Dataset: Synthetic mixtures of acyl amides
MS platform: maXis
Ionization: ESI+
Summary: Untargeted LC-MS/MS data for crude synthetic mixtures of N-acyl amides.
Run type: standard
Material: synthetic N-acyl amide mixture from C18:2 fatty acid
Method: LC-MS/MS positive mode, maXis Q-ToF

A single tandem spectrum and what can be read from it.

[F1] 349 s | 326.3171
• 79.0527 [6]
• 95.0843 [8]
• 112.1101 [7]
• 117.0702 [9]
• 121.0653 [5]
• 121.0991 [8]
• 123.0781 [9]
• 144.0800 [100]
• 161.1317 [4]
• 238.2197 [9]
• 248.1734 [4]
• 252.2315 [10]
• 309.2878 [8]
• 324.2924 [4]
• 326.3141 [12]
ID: Best ion formula, uncertain: C19H40N3O+. This ion alone may not settle the call.
